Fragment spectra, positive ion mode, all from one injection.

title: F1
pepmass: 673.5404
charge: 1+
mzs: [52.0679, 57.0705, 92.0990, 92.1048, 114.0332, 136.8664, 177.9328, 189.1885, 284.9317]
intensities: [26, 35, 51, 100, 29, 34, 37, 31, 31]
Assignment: Ion formula probably C42H73O6+. This scan alone may not settle the call. Much of the strong signal is not assigned to this ion. It comes off at 3.4 min. Collision energy 30.

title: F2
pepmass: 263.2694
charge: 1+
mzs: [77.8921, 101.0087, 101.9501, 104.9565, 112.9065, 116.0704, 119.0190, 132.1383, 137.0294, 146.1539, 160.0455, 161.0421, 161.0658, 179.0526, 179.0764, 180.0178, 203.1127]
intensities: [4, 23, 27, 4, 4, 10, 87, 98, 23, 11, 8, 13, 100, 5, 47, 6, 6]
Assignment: Ion formula probably C14H35N2O2+. Much of the strong signal is not assigned to this ion. The spectrum may be mixed. It comes off at 3.4 min. Collision energy 30.

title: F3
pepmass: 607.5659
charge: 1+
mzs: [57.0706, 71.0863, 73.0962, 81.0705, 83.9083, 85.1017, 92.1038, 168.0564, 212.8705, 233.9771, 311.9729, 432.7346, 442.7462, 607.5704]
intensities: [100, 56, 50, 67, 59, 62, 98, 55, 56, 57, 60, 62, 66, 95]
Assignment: Ion formula probably C39H75O4+. It comes off at 3.4 min. Collision energy 30.

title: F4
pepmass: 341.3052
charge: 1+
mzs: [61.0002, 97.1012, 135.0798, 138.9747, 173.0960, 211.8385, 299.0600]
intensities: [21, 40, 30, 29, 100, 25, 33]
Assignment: Ion formula probably C21H41O3+. The spectrum may be mixed. It comes off at 3.4 min. Collision energy 30.

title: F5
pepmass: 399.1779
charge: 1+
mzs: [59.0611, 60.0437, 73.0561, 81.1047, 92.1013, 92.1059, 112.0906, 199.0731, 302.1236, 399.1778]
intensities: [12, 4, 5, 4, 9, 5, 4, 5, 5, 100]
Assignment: The ion is C21H28NaO6+. Another ion of the same compound would help confirm this. It comes off at 3.4 min. Collision energy 30.

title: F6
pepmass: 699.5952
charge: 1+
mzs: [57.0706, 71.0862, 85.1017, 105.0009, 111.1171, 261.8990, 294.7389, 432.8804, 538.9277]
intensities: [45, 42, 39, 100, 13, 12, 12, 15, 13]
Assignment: Ion C42H83O5S+, likely [M+H]+ of C42H82O5S; structure open. This scan alone may not settle the call. (p = 0.82). It comes off at 3.4 min. Collision energy 30.
Chance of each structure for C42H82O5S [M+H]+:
  octadecyl 3-(3-octadecoxy-3-oxopropyl)sulfinylpropanoate, CCCCCCCCCCCCCCCCCCOC(=O)CCS(=O)CCC(=O)OCCCCCCCCCCCCCCCCCC: 0.30
  CC(C)CCCCCCCCCCCCCCCOC(=O)CC[S+]([O-])CCC(=O)OCCCCCCCCCCCCCCCC(C)C (in silico): 0.03
  not listed: 0.67
Annotated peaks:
  57.0706: C4H9+
  71.0862: C5H11+
  85.1017: C6H13+
  105.0009: C3H5O2S+
  111.1171: C8H15+

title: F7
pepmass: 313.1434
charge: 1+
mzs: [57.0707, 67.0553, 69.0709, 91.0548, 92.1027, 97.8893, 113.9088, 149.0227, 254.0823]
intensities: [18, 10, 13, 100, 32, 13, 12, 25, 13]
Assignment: Tentatively Benzyl butyl phthalate, CCCCOC(=O)c1ccccc1C(=O)OCc1ccccc1 or a related isomer (C19H20O4, [M+H]+). Class: Benzene and substituted derivatives. This scan alone may not settle the call. (p = 0.59) The spectrum may be mixed. It comes off at 3.4 min. Collision energy 30.
Chance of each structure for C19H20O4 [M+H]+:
  Benzyl butyl phthalate, CCCCOC(=O)c1ccccc1C(=O)OCc1ccccc1: 0.59
  not listed: 0.41
Annotated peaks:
  57.0707: C4H9+
  67.0553: C5H7+
  69.0709: C5H9+
  91.0548: C7H7+

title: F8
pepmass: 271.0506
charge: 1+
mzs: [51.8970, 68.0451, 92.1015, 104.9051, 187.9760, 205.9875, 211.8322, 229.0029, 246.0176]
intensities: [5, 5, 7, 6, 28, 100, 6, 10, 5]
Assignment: Likely inorganic or metal-containing ion. (p = 0.80) The spectrum may be mixed. It comes off at 3.4 min. Collision energy 30.

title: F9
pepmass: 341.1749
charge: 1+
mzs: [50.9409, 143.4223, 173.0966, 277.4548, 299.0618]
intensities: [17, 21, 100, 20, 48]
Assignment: Ion formula probably C21H25O4+. Much of the strong signal is not assigned to this ion. The spectrum may be mixed. It comes off at 3.5 min. Collision energy 30.

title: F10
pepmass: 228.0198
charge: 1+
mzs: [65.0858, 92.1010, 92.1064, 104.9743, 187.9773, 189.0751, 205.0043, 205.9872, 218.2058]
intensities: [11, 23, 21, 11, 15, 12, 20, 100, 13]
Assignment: Likely inorganic or metal-containing ion. (p = 0.80) The spectrum may be mixed. It comes off at 3.5 min. Collision energy 30.

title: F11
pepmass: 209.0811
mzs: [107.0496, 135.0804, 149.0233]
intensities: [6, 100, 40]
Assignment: Ion C11H13O4+, likely [M+H]+ of C11H12O4; structure open. (p = 0.79) The spectrum may be mixed. It comes off at 3.5 min. Collision energy 30.
Annotated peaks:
  107.0496: C7H7O+ loss of C4H6O3
  135.0804: C9H11O+ loss of C2H2O3
  149.0233: C8H5O3+ loss of C3H8O

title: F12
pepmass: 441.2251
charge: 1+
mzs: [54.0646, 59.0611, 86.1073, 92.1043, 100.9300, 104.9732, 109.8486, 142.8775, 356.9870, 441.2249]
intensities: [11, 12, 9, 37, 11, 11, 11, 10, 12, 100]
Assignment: Ion formula probably C24H34NaO6+. Another ion of the same compound would help confirm this. Much of the strong signal is not assigned to this ion. It comes off at 3.5 min. Collision energy 30.

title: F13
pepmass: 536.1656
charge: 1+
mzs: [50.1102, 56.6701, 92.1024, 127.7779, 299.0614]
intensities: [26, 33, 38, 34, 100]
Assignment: Likely siloxane background ion. This scan alone may not settle the call. (p = 0.93). It comes off at 3.5 min. Collision energy 30.

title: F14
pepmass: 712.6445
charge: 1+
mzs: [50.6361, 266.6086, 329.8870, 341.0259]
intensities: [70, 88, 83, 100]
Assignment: Ion formula probably C43H86NO6+. This scan alone may not settle the call. Much of the strong signal is not assigned to this ion. It comes off at 3.5 min. Collision energy 30.

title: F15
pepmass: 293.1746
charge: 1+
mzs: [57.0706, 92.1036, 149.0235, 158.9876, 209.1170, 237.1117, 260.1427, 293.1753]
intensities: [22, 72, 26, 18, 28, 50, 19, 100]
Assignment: Ion formula probably C17H25O4+. This scan alone may not settle the call. It comes off at 3.6 min. Collision energy 30.

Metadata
Sample origin: Homo sapiens
Instrument: Thermo Q Exactive Orbitrap
Sample: method: lipidomics, positive mode; extract: MeOH:MeCN:H2O (5:3:2); material: cultured CD34+-derived reticulocytes
Data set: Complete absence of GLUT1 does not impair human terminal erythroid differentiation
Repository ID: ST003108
